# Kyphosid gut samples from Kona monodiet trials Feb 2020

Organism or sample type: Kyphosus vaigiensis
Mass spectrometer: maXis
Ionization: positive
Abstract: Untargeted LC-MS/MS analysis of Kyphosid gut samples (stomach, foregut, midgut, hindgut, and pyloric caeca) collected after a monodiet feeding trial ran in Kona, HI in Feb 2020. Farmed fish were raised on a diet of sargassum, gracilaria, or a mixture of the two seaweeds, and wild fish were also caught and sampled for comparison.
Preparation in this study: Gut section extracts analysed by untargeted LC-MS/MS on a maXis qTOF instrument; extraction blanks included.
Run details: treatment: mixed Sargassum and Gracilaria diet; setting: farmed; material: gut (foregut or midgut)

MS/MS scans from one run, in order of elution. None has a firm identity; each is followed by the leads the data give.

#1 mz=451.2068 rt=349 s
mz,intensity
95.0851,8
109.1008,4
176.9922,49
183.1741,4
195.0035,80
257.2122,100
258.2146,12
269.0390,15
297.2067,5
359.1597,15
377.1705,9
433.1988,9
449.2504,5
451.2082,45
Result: Tentatively the lipid LPG 12:0 (C18H37O9P, [M+Na]+).
Annotated peaks: 95.0851 C7H11+ | 176.9922 C3H7NaO5P+ | 183.1741 C12H23O+ | 195.0035 C3H9NaO6P+ | 257.2122 C15H29O3+ | 269.0390 C6H15NaO8P+ | 297.2067 C17H29O4+ | 451.2082 C18H37NaO9P+ (precursor)

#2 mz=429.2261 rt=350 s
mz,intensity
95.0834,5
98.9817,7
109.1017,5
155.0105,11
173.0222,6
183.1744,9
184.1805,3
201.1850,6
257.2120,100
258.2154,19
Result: Tentatively the lipid LPG 12:0 (C18H37O9P, [M+H]+).
Annotated peaks: 109.1017 C8H13+ | 155.0105 C3H8O5P+ | 183.1744 C12H23O+ | 201.1850 C12H25O2+ | 257.2120 C15H29O3+

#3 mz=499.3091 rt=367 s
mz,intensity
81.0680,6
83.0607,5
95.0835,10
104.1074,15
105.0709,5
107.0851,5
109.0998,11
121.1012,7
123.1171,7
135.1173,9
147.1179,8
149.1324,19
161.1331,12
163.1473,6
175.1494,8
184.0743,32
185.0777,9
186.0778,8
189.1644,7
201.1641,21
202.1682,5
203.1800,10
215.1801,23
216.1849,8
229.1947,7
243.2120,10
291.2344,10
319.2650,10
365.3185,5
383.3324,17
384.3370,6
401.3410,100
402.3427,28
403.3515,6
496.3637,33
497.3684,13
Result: Low-mass fragments fit 163.1473 C12H19+, 161.1331 C12H17+, 149.1324 C11H17+, 135.1173 C10H15+, 123.1171 C9H15+, 121.1012 C9H13+, 107.0851 C8H11+, 104.1074 C5H14NO+, 83.0607 C4H7N2+. Often a marker: 104.1074 (choline); isomers are possible. Formula: undetermined. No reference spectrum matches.

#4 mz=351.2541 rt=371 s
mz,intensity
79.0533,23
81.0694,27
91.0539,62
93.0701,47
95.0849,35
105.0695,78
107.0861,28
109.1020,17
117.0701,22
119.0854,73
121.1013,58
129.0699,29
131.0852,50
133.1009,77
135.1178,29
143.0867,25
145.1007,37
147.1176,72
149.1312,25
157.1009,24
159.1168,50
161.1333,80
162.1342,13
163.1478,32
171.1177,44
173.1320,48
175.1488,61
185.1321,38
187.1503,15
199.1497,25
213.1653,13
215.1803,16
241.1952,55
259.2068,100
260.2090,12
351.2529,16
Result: C21H35O4+; most likely C21H34O4 as [M+H]+. No structure assigned.
Annotated peaks: 79.0533 C6H7+ | 81.0694 C6H9+ | 91.0539 C7H7+ | 93.0701 C7H9+ | 95.0849 C7H11+ | 105.0695 C8H9+ | 107.0861 C8H11+ | 109.1020 C8H13+ | 117.0701 C9H9+ | 119.0854 C9H11+ | 121.1013 C9H13+ | 129.0699 C10H9+ | 131.0852 C10H11+ | 133.1009 C10H13+ | 145.1007 C11H13+ | 147.1176 C11H15+ | 157.1009 C12H13+ | 159.1168 C12H15+ | 161.1333 C12H17+ | 163.1478 C12H19+ | 173.1320 C13H17+ | 175.1488 C13H19+ | 185.1321 C14H17+ | 215.1803 C16H23+ | 241.1952 C18H25+ | 259.2068 C18H27O+ | 351.2529 C21H35O4+ (precursor)

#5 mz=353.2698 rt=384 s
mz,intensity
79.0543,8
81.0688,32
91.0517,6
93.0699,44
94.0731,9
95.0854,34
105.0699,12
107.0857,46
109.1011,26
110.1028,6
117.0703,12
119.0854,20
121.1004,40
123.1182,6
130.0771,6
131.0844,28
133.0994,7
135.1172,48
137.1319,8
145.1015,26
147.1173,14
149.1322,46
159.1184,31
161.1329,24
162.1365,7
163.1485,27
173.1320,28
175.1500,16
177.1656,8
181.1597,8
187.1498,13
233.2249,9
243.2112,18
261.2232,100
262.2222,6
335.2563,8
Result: C21H37O4+; most likely C21H36O4 as [M+H]+. No structure assigned.
Annotated peaks: 79.0543 C6H7+ | 93.0699 C7H9+ | 95.0854 C7H11+ | 105.0699 C8H9+ | 107.0857 C8H11+ | 109.1011 C8H13+ | 117.0703 C9H9+ | 119.0854 C9H11+ | 121.1004 C9H13+ | 131.0844 C10H11+ | 135.1172 C10H15+ | 137.1319 C10H17+ | 145.1015 C11H13+ | 147.1173 C11H15+ | 149.1322 C11H17+ | 161.1329 C12H17+ | 163.1485 C12H19+ | 173.1320 C13H17+ | 233.2249 C17H29+ | 243.2112 C18H27+ | 335.2563 C21H35O3+

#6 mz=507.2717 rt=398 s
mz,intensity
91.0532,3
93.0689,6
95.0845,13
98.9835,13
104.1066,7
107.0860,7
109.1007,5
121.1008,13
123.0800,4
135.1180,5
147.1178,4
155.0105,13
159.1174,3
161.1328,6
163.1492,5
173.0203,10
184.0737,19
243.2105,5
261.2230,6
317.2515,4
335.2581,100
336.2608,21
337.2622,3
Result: Likely the lipid LPG 18:3 (C24H43O9P, [M+H]+).
Annotated peaks: 93.0689 C7H9+ | 95.0845 C7H11+ | 98.9835 H4O4P+ | 107.0860 C8H11+ | 109.1007 C8H13+ | 121.1008 C9H13+ | 155.0105 C3H8O5P+ | 161.1328 C12H17+ | 173.0203 C3H10O6P+ | 184.0737 C9H12O4+• | 243.2105 C18H27+ | 335.2581 C21H35O3+

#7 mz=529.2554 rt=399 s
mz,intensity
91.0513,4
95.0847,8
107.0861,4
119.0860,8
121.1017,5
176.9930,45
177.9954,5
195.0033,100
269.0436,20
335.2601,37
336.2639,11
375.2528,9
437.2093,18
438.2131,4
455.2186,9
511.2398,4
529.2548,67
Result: Tentatively the lipid LPG 18:3 (C24H43O9P, [M+Na]+).
Annotated peaks: 95.0847 C7H11+ | 119.0860 C9H11+ | 121.1017 C9H13+ | 176.9930 C3H7NaO5P+ | 195.0033 C3H9NaO6P+ | 375.2528 C23H35O4+ | 437.2093 C23H34O6P+ | 511.2398 C24H41NaO8P+ | 529.2548 C24H43NaO9P+ (precursor)

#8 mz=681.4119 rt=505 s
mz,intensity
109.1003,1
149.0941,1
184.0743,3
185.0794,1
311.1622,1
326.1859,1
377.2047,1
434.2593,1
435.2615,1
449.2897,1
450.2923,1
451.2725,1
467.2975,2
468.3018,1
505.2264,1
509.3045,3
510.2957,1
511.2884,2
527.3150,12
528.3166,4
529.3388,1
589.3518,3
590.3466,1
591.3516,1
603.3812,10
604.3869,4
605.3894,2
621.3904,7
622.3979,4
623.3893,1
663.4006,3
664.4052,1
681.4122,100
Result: Likely Fucoxanthin, CC(=O)OC1CC(C)(C)C(=C=CC(C)=CC=CC(C)=CC=CC=C(C)C=CC=C(C)C(=O)CC23OC2(C)CC(O)CC3(C)C)C(C)(O)C1 (C42H58O6, [M+Na]+). Class: Prenol lipids.
Chance of each structure for C42H58O6 [M+Na]+: Fucoxanthin, CC(=O)OC1CC(C)(C)C(=C=CC(C)=CC=CC(C)=CC=CC=C(C)C=CC=C(C)C(=O)CC23OC2(C)CC(O)CC3(C)C)C(C)(O)C1, p=0.78 | CC(=O)OC1CC(C)(C)C2(C=CC(C)=CC=CC(C)=CC=CC=C(C)C=CC=C(C)C(=O)CC34OC3(C)CC(O)CC4(C)C)OC2(C)C1, p=0.03 | something else, p=0.19
Annotated peaks: 109.1003 C8H13+ | 149.0941 C8H14NaO+ | 449.2897 C26H41O6+ | 621.3904 C40H54NaO4+ | 663.4006 C42H56NaO5+ | 681.4122 C42H58NaO6+ (precursor)

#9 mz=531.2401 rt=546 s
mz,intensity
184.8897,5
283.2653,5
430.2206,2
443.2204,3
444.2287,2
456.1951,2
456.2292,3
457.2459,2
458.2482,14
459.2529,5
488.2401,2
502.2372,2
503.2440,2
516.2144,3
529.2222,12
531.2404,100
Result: Neutral losses: CO to 503.2440. Ranked ion formulas (unconfirmed): C28H34F3N4OS+, score 0.15. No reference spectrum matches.

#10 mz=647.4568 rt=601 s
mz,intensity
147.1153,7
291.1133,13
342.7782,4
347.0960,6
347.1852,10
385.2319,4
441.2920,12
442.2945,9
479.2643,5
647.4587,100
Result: Ion formula C42H64O3P+; adduct and structure open. A better scan would help confirm this.

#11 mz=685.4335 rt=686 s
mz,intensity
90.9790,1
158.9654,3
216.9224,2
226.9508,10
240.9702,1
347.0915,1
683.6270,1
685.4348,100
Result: Ion formula C42H63NaO4P+; adduct and structure open. Another ion of the same compound would help confirm this.

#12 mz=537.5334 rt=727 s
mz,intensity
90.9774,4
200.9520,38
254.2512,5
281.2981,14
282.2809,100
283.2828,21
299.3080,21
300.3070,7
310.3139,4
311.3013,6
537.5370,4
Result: Best ion formula, uncertain: C34H69N2O2+. A better scan would help confirm this.

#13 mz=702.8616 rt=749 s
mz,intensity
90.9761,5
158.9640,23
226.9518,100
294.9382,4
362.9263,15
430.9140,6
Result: Probably not a sample metabolite as such: salt cluster ion, C7H14O21P2Na9+. A better scan would help confirm this.
